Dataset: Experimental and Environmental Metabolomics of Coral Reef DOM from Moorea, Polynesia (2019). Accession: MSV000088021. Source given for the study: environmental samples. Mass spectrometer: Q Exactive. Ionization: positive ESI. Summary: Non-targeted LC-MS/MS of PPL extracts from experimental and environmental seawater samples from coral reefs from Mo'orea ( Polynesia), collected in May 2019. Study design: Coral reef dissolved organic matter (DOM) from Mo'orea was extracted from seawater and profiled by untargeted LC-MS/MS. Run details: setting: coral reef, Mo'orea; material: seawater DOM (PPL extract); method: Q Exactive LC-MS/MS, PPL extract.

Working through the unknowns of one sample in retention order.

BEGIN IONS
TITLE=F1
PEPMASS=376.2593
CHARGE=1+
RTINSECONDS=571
376.2596 100 C21H34N3O3+ (precursor)
302.1866 15 C17H24N3O2+ (loss of C4H10O)
293.1861 8 C16H25N2O3+ (loss of C5H9N)
209.1287 6 C11H17N2O2+
292.2021 5 C16H26N3O2+ (*Nc1cc(NC(=O)C(C)(C)C)cc(NC(=O)C(C)(C)C)c1)
275.1757 4 C16H23N2O2+ (*c1cc(NC(=O)C(C)(C)C)cc(NC(=O)C(C)(C)C)c1)
358.2501 3 C21H32N3O2+ (loss of H2O)
358.3469 2
218.1290 2 C12H16N3O+
358.3097 1
219.1138 1 C12H15N2O2+
126.0548 1 C6H8NO2+
210.1127 1 C11H16NO3+
359.1861 1
341.1754 1
95.0856 1 C7H11+
81.0701 1 C6H9+
130.1227 1 C7H16NO+
119.0857 1
340.2994 1
121.1010 1
93.0701 1
109.1013 1
END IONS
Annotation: Likely CC(C)(C)C(=O)Nc1cc(NC(=O)C(C)(C)C)cc(NC(=O)C(C)(C)C)c1 (C21H33N3O3, [M+H]+).
Possible structures for C21H33N3O3 [M+H]+ (probability): CC(C)(C)C(=O)Nc1cc(NC(=O)C(C)(C)C)cc(NC(=O)C(C)(C)C)c1: 73% | not listed: 27%

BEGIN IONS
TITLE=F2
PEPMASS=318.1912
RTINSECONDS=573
177.0910 100
209.1172 96 C12H17O3+
149.0961 95 C10H13O+
237.1122 80 C13H17O4+ (loss of C2H11NO2)
269.1383 76 C14H21O5+ (loss of CH7NO)
121.1011 37 C9H13+
241.1434 34 C13H21O4+ (loss of C2H7NO2)
191.1065 19 C12H15O2+
181.1222 18 C11H17O2+
107.0854 9 C8H11+
95.0855 9 C7H11+
109.1011 8 C8H13+
163.0754 8 C10H11O2+
81.0700 7 C6H9+
113.0596 6 C6H9O2+
135.0804 5 C9H11O+
123.1167 5 C9H15+
135.1167 5 C10H15+
149.1321 4 C11H17+
163.1482 4
END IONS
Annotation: Ion C15H28NO6+, likely [M+NH4]+ of C15H24O6; structure open.

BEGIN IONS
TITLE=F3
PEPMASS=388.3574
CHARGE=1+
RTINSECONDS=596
85.1013 100 C6H13+
114.1278 92 C7H16N+
370.3315 45
135.0805 27 C9H11O+
166.1227 18 C10H16NO+
126.1278 17 C8H16N+
248.1943 14
275.2284 14
83.0857 14 C6H11+
306.2690 12
370.3835 11
177.1247 8
269.2397 8
95.0855 6 C7H11+
275.1930 6
END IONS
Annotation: Tentative composition C26H46NO+.
Possible structures for C26H45NO [M+H]+ (probability): 3-(5-butyl-2-ethyl-1-hexyl-4-propylpiperidin-4-yl)phenol, CCCCCCN1CC(CCCC)C(CCC)(c2cccc(O)c2)CC1CC: 26% | not listed: 74%

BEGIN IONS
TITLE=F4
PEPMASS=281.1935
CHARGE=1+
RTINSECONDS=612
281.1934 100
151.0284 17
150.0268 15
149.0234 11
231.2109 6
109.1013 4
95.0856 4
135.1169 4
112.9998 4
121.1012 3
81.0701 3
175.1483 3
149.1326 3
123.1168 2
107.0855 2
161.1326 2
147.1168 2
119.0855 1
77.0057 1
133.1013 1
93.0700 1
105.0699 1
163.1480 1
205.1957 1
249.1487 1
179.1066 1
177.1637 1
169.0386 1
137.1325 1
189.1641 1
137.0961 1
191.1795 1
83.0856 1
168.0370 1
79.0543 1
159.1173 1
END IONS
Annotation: By mass alone: 163.1480 C12H19+, 161.1326 C12H17+, 149.1326 C11H17+, 147.1168 C11H15+, 137.1325 C10H17+, 135.1169 C10H15+, 133.1013 C10H13+, 123.1168 C9H15+, 121.1012 C9H13+, 119.0855 C9H11+, 109.1013 C8H13+, 107.0855 C8H11+, 105.0699 C8H9+, 95.0856 C7H11+, 93.0700 C7H9+, 81.0701 C6H9+.

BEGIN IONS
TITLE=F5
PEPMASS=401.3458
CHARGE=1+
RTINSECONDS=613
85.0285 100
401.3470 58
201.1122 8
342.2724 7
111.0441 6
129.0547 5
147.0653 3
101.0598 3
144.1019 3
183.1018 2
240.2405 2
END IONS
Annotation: Tentative composition C23H46NO4+. What was isolated is the M+1 isotope of that ion.

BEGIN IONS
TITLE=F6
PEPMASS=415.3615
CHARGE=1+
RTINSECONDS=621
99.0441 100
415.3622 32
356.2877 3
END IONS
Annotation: Likely the lipid CAR 17:0 (C24H48NO4, [M]+). What was isolated is the M+1 isotope of that ion.

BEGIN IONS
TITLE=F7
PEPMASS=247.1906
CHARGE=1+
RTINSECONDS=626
124.0869 100
117.0546 98 C5H9O3+
103.0390 67 C4H7O3+
135.0652 39 C5H11O4+
75.0443 4 C3H7O2+
148.0869 4
165.1136 3
END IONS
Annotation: Ion C13H27O4+, likely [M+H]+ of C13H26O4; structure open.

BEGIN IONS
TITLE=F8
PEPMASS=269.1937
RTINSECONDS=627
269.1925 100 C16H29OS+ (precursor)
219.2108 10 C16H27+ (loss of H2OS)
95.0855 10 C7H11+
109.1012 10 C8H13+
81.0700 8 C6H9+
123.1168 8 C9H15+
135.1168 5 C10H15+
149.1326 5 C11H17+
163.1481 5 C12H19+
121.1012 5 C9H13+
107.0855 5 C8H11+
137.1325 4 C10H17+
93.0699 3 C7H9+
77.0057 3 C2H5OS+
254.0938 2
83.0857 2 C6H11+
97.1012 2 C7H13+
177.1638 2 C13H21+ (loss of C3H8OS)
125.0596 2
133.1013 2 C10H13+
147.1169 2 C11H15+
79.0545 1 C6H7+
119.0854 1 C9H11+
161.1327 1 C12H17+
217.1954 1 C16H25+ (loss of H4OS)
213.1634 1
111.1169 1 C8H15+
91.0213 1 C3H7OS+
159.1168 1
105.0697 1 C8H9+
181.1227 1
151.1480 1 C11H19+
133.0682 1 C6H13OS+
145.1008 1 C11H13+
193.1955 1 C14H25+ (loss of C2H4OS)
157.1013 1
END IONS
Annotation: Tentative composition C16H29OS+.

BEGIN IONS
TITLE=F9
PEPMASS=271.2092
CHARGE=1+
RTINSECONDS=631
271.2089 100 C16H31OS+ (precursor)
95.0855 12 C7H11+
109.1012 10 C8H13+
81.0700 8 C6H9+
83.0857 8 C6H11+
123.1168 7 C9H15+
97.1012 7 C7H13+
111.1168 5 C8H15+
77.0058 5 C2H5OS+
137.1325 5 C10H17+
133.0682 4 C6H13OS+
91.0212 3 C3H7OS+
221.2264 3 C16H29+ (loss of H2OS)
151.1482 3 C11H19+
105.0370 2 C4H9OS+
119.0527 2 C5H11OS+
125.1325 2 C9H17+
147.0838 2 C7H15OS+
165.1639 2 C12H21+
85.1013 1 C6H13+
211.1481 1
107.0855 1 C8H11+
169.1022 1
187.1131 1
197.0961 1
121.1010 1 C9H13+
87.0263 1 C4H7S+
93.0699 1 C7H9+
115.0576 1 C6H11S+
135.1168 1 C10H15+
161.0993 1 C8H17OS+
149.1326 1 C11H17+
173.0978 1
129.0733 1 C7H13S+
101.0419 1 C5H9S+
109.0650 1 C7H9O+
END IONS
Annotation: Ion C16H31OS+, likely [M+H]+ of C16H30OS; structure open.

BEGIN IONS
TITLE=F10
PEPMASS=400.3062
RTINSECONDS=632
311.2947 100 C20H39O2+ (loss of C2H3NO3)
271.1541 72 C14H23O5+
121.0649 40 C8H9O+
165.0912 34 C10H13O2+
89.0597 28
400.3047 22 C22H42NO5+ (precursor)
95.0856 14 C7H11+
133.0860 13
109.1015 13 C8H13+
382.3477 11
320.2573 11
81.0700 10 C6H9+
107.0856 10 C8H11+
93.0699 9 C7H9+
121.1015 8 C9H13+
133.1014 8 C10H13+
199.0736 7
119.0857 7 C9H11+
83.0858 7 C6H11+
147.1171 6 C11H15+
209.1175 6 C12H17O3+
123.1171 6 C9H15+
368.2620 6
181.0650 6
123.0807 5 C8H11O+
233.1906 5
97.1014 5 C7H13+
177.1127 5
157.1227 5 C9H17O2+
145.1014 5 C11H13+
355.2256 4
135.1172 4 C10H15+
277.2168 4
105.0701 4 C8H9+
135.0805 4 C9H11O+
149.1323 4
END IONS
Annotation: Ion C22H42NO5+, likely [M+NH4]+ of C22H38O5; structure open. A better scan would help confirm this.
Possible structures for C22H38O5 [M+NH4]+ (probability): Triton X-45(n=4), CC(C)(C)CC(C)(C)c1ccc(OCCOCCOCCOCCO)cc1: 37% | not listed: 63%

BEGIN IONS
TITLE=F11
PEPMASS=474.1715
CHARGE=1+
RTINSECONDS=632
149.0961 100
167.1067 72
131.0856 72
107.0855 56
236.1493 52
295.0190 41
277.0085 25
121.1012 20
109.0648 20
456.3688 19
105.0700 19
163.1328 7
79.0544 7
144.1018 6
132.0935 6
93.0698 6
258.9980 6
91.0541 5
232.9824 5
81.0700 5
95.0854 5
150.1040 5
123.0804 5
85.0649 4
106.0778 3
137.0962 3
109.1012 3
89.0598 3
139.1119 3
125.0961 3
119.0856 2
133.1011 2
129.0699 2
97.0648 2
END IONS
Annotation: By mass alone: 163.1328 C8H19O3+, 149.0961 C10H13O+, 144.1018 C7H14NO2+, 131.0856 C10H11+, 121.1012 C9H13+, 109.0648 C7H9O+, 107.0855 C8H11+, 105.0700 C8H9+, 93.0698 C7H9+, 91.0541 C7H7+, 79.0544 C6H7+.

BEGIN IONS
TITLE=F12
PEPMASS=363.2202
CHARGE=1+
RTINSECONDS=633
105.0005 100 C3H5O2S+
85.1013 30 C6H13+
177.0217 22 C6H9O4S+
210.9755 17
159.1169 12 C12H15+
121.1012 8 C9H13+
95.0857 8 C7H11+
145.1013 7 C11H13+
109.1012 7 C8H13+
81.0700 7 C6H9+
119.0855 7 C9H11+
160.1246 6
200.1565 6
107.0857 6 C8H11+
133.1014 6 C10H13+
157.1014 6 C12H13+
105.0700 5 C8H9+
93.0698 5 C7H9+
185.1324 4 C14H17+
318.1971 4
131.0853 4
171.1163 4
195.0315 4
199.1479 4
147.1165 4
175.1480 3
83.0857 3
161.0955 3
135.1167 3
173.1326 3
143.0854 3
123.0108 3
109.0648 3
95.0488 3
97.1012 3
123.0802 3
END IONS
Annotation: Ion C18H35O5S+, likely [M+H]+ of C18H34O5S; structure open. A better scan would help confirm this.

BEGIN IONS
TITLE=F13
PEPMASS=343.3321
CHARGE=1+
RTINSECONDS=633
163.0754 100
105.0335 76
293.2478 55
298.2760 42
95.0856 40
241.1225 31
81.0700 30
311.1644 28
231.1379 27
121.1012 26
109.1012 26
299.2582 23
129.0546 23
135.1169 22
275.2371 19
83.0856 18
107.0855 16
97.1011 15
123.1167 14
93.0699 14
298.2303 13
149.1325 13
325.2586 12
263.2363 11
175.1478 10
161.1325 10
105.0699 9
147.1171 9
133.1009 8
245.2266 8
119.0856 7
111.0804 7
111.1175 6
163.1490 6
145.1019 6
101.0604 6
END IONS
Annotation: By mass alone: 135.1169 C10H15+, 133.1009 C10H13+, 129.0546 C6H9O3+, 123.1167 C9H15+, 121.1012 C9H13+, 119.0856 C9H11+, 111.1175 C8H15+, 111.0804 C7H11O+, 109.1012 C8H13+, 107.0855 C8H11+, 105.0699 C8H9+, 97.1011 C7H13+, 95.0856 C7H11+, 93.0699 C7H9+, 83.0856 C6H11+, 81.0700 C6H9+.

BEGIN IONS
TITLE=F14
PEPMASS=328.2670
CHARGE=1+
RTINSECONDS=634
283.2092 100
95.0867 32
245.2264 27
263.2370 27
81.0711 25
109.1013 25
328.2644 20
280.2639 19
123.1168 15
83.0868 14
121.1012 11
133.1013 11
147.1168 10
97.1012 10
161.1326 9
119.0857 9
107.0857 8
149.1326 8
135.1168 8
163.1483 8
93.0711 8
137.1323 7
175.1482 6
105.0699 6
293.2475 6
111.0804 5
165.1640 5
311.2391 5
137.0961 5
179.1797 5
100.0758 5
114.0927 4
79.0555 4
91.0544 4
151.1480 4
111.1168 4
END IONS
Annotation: Mass differences fit C2H7N to 283.2092, CH4S to 280.2639. By mass alone: 165.1640 C12H21+, 137.1323 C10H17+, 123.1168 C9H15+, 121.1012 C9H13+, 119.0857 C9H11+, 111.0804 C7H11O+, 109.1013 C8H13+, 107.0857 C8H11+, 105.0699 C8H9+, 97.1012 C7H13+.

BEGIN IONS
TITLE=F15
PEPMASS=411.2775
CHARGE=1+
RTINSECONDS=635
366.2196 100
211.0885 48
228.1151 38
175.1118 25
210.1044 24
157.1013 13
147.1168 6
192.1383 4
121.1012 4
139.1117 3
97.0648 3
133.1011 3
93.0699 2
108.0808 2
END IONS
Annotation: Mass differences fit C2H7N to 366.2196. By mass alone: 157.1013 C12H13+, 147.1168 C11H15+.

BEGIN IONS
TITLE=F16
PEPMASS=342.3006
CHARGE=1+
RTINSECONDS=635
297.2253 100
307.2631 94 C20H35O2+ (loss of H2O + NH3)
95.0855 28 C7H11+
265.1225 24
109.1012 20 C8H13+
300.2319 18
135.1166 16 C10H15+
81.0700 15 C6H9+
121.1010 12 C9H13+
123.1169 11 C9H15+
279.2307 10
107.0857 10 C8H11+
83.0858 9 C6H11+
149.1323 8 C11H17+
324.2326 8
133.1011 8 C10H13+
289.2516 7
93.0698 7 C7H9+
97.0647 7 C6H9O+
324.2686 7
119.0854 6 C9H11+
189.1638 6
242.2111 5 C14H28NO2+
324.3618 5
147.1162 5 C11H15+
97.1011 5 C7H13+
161.1324 5 C12H17+
79.0543 5 C6H7+
105.0698 5 C8H9+
76.0756 4
311.2949 4
137.1322 4 C10H17+
111.0803 4 C7H11O+
159.0798 4
171.1165 4
173.1322 3
END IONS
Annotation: Ion C20H40NO3+, likely [M+NH4]+ of C20H36O3; structure open. A better scan would help confirm this.
